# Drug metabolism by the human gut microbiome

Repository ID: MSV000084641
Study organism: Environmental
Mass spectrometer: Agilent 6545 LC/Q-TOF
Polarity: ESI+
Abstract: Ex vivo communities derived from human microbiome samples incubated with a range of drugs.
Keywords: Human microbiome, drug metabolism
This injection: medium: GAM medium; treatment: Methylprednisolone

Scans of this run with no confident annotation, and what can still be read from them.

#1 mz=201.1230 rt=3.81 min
> 30 %: 114.0417	113.0339 [C4H5N2O2+]	109.0735	126.0901 [C7H12NO+]	122.0843 | 10–30 %: 108.0816 [C7H10N+]	114.9608	182.9957	111.0799 [C7H11O+]	110.0489	125.1081 [C7H13N2+]	130.0621	111.0511	123.9495	109.0404 [C5H5N2O+]	140.9574	122.0140	121.9616	113.9104 | ≤ 10 %: 112.0683	153.0813	108.0667
-> Tentative composition C9H17N2O3+.

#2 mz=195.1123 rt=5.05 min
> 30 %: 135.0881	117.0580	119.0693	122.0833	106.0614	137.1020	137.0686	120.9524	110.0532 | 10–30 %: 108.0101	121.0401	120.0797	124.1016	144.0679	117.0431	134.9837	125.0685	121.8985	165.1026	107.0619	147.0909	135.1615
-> Likely formula C10H14N2O2 ([M+H]+, ion C10H15N2O2+). Some main peaks are unassigned, so the spectrum may be mixed.

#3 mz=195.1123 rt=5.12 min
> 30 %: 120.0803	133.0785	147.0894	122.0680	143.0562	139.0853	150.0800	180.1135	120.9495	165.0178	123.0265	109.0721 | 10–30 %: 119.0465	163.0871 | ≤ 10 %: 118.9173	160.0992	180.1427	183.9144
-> Tentative composition C10H15N2O2+. Some main peaks are unassigned, so the spectrum may be mixed.

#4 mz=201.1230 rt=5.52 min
> 30 %: 113.0339 [C4H5N2O2+]	114.0414	146.0710 | 10–30 %: 112.0630	125.1042	117.0442 [C7H5N2+]	128.1057 [C7H14NO+]	108.0802 [C7H10N+]	107.0591 [C6H7N2+]	158.0679 | ≤ 10 %: 110.0464	119.0597 [C7H7N2+]	106.0476	114.0888	119.0454 [C3H7N2O3+]	107.0485 [C7H7O+]	105.0562	147.0141	126.0922 [C7H12NO+]
-> Tentative composition C9H17N2O3+.

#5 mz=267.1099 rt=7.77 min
> 30 %: 167.0565 [C9H8N2Na+]	105.0694 [C8H9+]	206.0837	147.0905 [C9H11N2+]	223.0842	147.0408 [C7H8NaO2+]	134.0857	182.0924 [C11H13NNa+]	161.0556 [C8H10NaO2+]	168.0800 [C12H10N+]	207.1832	188.0486	193.0719 [C11H10N2Na+]	105.9958	181.0297	135.0914 [C8H11N2+]	136.0079 | 10–30 %: 122.9847	145.0731 [C7H10N2Na+]	120.0777 [C6H11NNa+]	137.1057	167.0084
-> [M+Na]+ of C14H16N2O2; probably cyclo(L-Phe-D-Pro), O=C1NC(Cc2ccccc2)C(=O)N2CCCC12 or a near isomer. Another ion of the same compound would help confirm this.

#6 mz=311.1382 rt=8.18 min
> 30 %: 107.0487 [C7H7O+]	120.0802 [C8H10N+]	136.0750 [C8H10NO+]	114.0420 | 10–30 %: 119.0481 [C8H7O+]	103.0535 [C8H7+]	113.0340 [C4H5N2O2+] | ≤ 10 %: 146.0592 [C9H8NO+]	130.0648 [C9H8N+]	105.0699 [C8H9+]	118.0647 [C8H8N+]	135.0667
-> [M+H]+ of C18H18N2O3; probably cyclo(L-Tyr-Phe), O=C1NC(Cc2ccc(O)cc2)C(=O)NC1Cc1ccccc1 or a near isomer. Likely class: Carboxylic acids and derivatives.
Ranked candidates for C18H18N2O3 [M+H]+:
  cyclo(L-Tyr-Phe), O=C1NC(Cc2ccc(O)cc2)C(=O)NC1Cc1ccccc1 (0.75)
  none of these (0.25)

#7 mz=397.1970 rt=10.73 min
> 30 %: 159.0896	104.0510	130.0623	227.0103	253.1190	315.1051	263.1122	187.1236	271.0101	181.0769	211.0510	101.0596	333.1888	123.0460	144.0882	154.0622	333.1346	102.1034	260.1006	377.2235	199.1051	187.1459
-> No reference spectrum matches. No formula scored well. Small ions: 102.1034 C4H12N3+.

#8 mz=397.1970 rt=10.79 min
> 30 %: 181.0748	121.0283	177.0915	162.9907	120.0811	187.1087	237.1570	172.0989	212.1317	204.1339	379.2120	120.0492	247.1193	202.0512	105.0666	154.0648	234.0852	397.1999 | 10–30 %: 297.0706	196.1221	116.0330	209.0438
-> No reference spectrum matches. No formula scored well. Small ions: 120.0811 C8H10N+, 116.0330 C4H6NO3+.

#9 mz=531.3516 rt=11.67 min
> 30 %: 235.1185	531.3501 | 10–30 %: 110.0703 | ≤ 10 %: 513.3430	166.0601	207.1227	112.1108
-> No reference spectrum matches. Candidate ion formulas, none certain: C29H47N4O5+ (score 0.12, explains 93%).

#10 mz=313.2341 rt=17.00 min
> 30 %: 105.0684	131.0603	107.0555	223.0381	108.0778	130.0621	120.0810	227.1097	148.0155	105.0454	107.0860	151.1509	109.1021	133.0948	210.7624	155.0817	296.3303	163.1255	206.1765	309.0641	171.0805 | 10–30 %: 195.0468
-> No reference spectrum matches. No formula scored well. Small ions: 120.0810 C8H10N+, 109.1021 C8H13+, 107.0860 C8H11+.

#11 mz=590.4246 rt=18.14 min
> 30 %: 247.2044 [C17H27O+]	133.0851	121.0640 [C8H9O+]	291.2300 [C19H31O2+]	147.0797 [C10H11O+]	165.0905 [C10H13O2+] | 10–30 %: 149.0958 [C10H13O+]	135.0796 [C9H11O+] | ≤ 10 %: 163.1117 [C11H15O+]	119.0849 [C9H11+]	177.1113	177.1249	135.1166 [C10H15+]	209.1165 [C12H17O3+]	119.0492 [C8H7O+]	131.0709 [C6H11O3+]
-> [M+NH4]+ of C31H56O9; a weak lead is CCCCCCCCCc1ccc(OCCOCCOCCOCCOCCOCCOCCOCCO)cc1 or something close to it. This scan alone may not settle the call.
Ranked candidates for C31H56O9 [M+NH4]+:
  CCCCCCCCCc1ccc(OCCOCCOCCOCCOCCOCCOCCOCCO)cc1 (0.26)
  CCCCCCC(C)(C)c1ccc(OCCOCCOCCOCCOCCOCCOCCOCCO)cc1 (0.05)
  CCC(C)CCC(CC)c1ccc(OCCOCCOCCOCCOCCOCCOCCOCCO)cc1 (0.03)
  CCCCC(CCCC)c1ccc(OCCOCCOCCOCCOCCOCCOCCOCCO)cc1 (0.03)
  CCCCCC(C)(CC)c1ccc(OCCOCCOCCOCCOCCOCCOCCOCCO)cc1 (0.03)
  none of these (0.60)

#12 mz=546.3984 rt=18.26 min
> 30 %: 121.0644 [C8H9O+]	247.2045 [C17H27O+]	133.0852 | 10–30 %: 147.0796 [C10H11O+]	165.0905 [C10H13O2+]	291.2301 [C19H31O2+]	149.0954 [C10H13O+]	163.1107 [C11H15O+] | ≤ 10 %: 135.0796 [C9H11O+]	177.1234	119.0832	119.0482 [C8H7O+]	191.1418 [C13H19O+]	107.0851 [C8H11+]	209.1162 [C12H17O3+]
-> [M+NH4]+ of C29H52O8; best candidate, uncertain: CCCCCCCCCc1ccc(OCCOCCOCCOCCOCCOCCOCCO)cc1.
Ranked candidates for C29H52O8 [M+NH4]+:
  CCCCCCCCCc1ccc(OCCOCCOCCOCCOCCOCCOCCO)cc1 (0.53)
  CCCCCCCCCc1ccccc1OCCOCCOCCOCCOCCOCCOCCO (0.05)
  none of these (0.42)

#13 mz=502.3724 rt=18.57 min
> 30 %: 121.0639 [C8H9O+] | 10–30 %: 247.2038 [C17H27O+]	149.0953 [C10H13O+]	165.0903 [C10H13O2+]	135.0796 [C9H11O+]	147.0798 [C10H11O+]	133.0855 | ≤ 10 %: 119.0474 [C8H7O+]	163.1099 [C11H15O+]	119.0852 [C9H11+]	177.1265 [C12H17O+]
-> [M+NH4]+ of C27H48O7; best candidate, uncertain: CCCCCCCCCc1ccc(OCCOCCOCCOCCOCCOCCO)cc1. Likely class: Phenol ethers.
Ranked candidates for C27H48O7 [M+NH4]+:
  CCCCCCCCCc1ccc(OCCOCCOCCOCCOCCOCCO)cc1 (0.64)
  none of these (0.36)

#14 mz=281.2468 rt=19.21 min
> 30 %: 107.0845 [C8H11+]	105.0710	109.1001 [C8H13+]	119.0827	121.1015 [C9H13+]	133.0992 | 10–30 %: 117.0431	223.0957	111.0797 [C7H11O+]	103.0539 [C8H7+] | ≤ 10 %: 192.8649	179.0779	155.0639	117.0731	131.0837 [C10H11+]	222.0728
-> Ion formula C18H33O2+; adduct and structure open. This scan alone may not settle the call.

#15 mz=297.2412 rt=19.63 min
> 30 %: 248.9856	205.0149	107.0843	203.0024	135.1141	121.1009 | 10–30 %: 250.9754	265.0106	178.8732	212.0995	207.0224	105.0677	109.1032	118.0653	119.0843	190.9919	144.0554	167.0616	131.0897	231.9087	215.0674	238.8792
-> Tentative composition C18H33O3+. This spectrum alone may not be enough to confirm it. Some main peaks are unassigned, so the spectrum may be mixed.

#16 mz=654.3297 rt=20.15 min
> 30 %: 581.2411 [C29H43O8P2+]	525.1779 [C25H35O8P2+] | 10–30 %: 393.0847 [C15H23O8P2+]	337.0223 | ≤ 10 %: 469.1148 [C21H27O8P2+]	637.3018 [C33H51O8P2+]	147.1166 [C11H15+]
-> [M+NH4]+ of C33H50O8P2, probably CC(C)(C)c1ccc(OP2(=O)OCC3(CO2)COP(=O)(Oc2ccc(C(C)(C)C)cc2C(C)(C)C)OC3)c(C(C)(C)C)c1. Likely class: Organic phosphoric acids and derivatives.
Ranked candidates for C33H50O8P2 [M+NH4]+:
  CC(C)(C)c1ccc(OP2(=O)OCC3(CO2)COP(=O)(Oc2ccc(C(C)(C)C)cc2C(C)(C)C)OC3)c(C(C)(C)C)c1 (0.72)
  none of these (0.28)

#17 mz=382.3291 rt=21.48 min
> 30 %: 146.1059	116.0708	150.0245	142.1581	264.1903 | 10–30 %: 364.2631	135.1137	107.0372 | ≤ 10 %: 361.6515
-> Tentative composition C23H44NO3+. This scan alone may not settle the call. Some main peaks are unassigned, so the spectrum may be mixed.

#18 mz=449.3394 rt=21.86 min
> 30 %: 187.0730 [C12H11O2+]	171.0788 [C12H11O+]	133.0272 [C8H5O2+]	238.0971	211.0739 [C14H11O2+]	224.0796	197.0950 [C14H13O+]	105.0326 [C7H5O+]	221.0946 [C16H13O+]	225.0919 [C15H13O2+] | 10–30 %: 210.0660	159.0795 [C11H11O+]	147.0443 [C9H7O2+]	173.0600 [C11H9O2+]	109.1002 [C8H13+]	141.0697 [C11H9+]	121.1009 [C9H13+]	185.0984	197.0567	199.0724	210.1011	183.0805 [C13H11O+]
-> Likely formula C31H44O2 ([M+H]+, ion C31H45O2+). Likely class: Prenol lipids.
Ranked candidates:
  Phytonadione epoxide, (E,2S,3R)-, CC(=CCC12OC1(C)C(=O)c1ccccc1C2=O)CCCC(C)CCCC(C)CCCC(C)C as [M+H-H2O]+ (0.09)
  CC(C=CCC(C)CCCC(C)CCCC(C)C)=CC=C1C(=O)c2ccccc2C(=O)C1C as [M+H]+ (in silico) (0.06)
  C#CC(C)(CCCC(C)CCCC(C)CCCC(C)C)C1=C(C)C(=O)c2ccccc2C1=O as [M+H]+ (0.03)
  none of these (0.82)

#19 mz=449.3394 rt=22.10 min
> 30 %: 187.0737 [C12H11O2+]	225.0900 [C15H13O2+]	211.0747 [C14H11O2+]	199.0728 [C13H11O2+]	221.0949 [C16H13O+]	171.0798 [C12H11O+]	209.0928	133.0270 [C8H5O2+]	238.0940	193.0970	131.0851 [C10H11+]	105.0348	157.0633 [C11H9O+] | 10–30 %: 235.1120 [C17H15O+]	211.1118 [C15H15O+]	179.0860 [C14H11+]	107.0839 [C8H11+]	197.0945 [C14H13O+]	159.0795 [C11H11O+]	249.1263 [C18H17O+]	207.1144 [C16H15+]	169.0639 [C12H9O+]
-> Likely formula C31H44O2 ([M+H]+, ion C31H45O2+). Likely class: Prenol lipids.
Ranked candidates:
  CC(=CCC1=C(C)C(=O)c2ccccc2C1=O)CCC=C(C)CCCC(C)CCCC(C)C as [M+H]+ (0.27)
  Phytonadione epoxide, (E,2S,3R)-, CC(=CCC12OC1(C)C(=O)c1ccccc1C2=O)CCCC(C)CCCC(C)CCCC(C)C as [M+H-H2O]+ (0.09)
  none of these (0.64)

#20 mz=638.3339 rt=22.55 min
> 30 %: 223.0502	264.0638	453.1231 [C21H27O7P2+]	509.1799 [C25H35O7P2+]	353.1030 [C17H23O4P2+]	130.0624	433.1331	377.0817	187.1468 [C14H19+]	215.1381	450.4201	257.0798 [C15H13O4+]	197.0981 | 10–30 %: 633.6735	522.3248 [C29H50NO3P2+]	335.1760	638.3408 [C33H54NO7P2+ precursor]	311.2761	111.1205	222.7875	510.4120	143.0378
-> Tentative composition C33H54NO7P2+. This scan alone may not settle the call.

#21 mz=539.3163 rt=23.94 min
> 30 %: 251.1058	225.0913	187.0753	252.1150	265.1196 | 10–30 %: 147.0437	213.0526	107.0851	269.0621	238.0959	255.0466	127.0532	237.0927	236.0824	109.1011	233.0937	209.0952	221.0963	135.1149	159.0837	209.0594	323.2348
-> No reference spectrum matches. Candidate ion formulas, none certain: C28H47N2O6S+ (score 0.08, explains 100%). Small ions: 109.1011 C8H13+, 107.0851 C8H11+.

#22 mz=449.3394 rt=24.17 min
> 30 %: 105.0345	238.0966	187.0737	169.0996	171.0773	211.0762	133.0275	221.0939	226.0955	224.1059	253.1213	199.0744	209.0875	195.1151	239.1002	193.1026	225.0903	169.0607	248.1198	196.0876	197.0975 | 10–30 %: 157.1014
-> Tentative composition C31H45O2+. This scan alone may not settle the call.
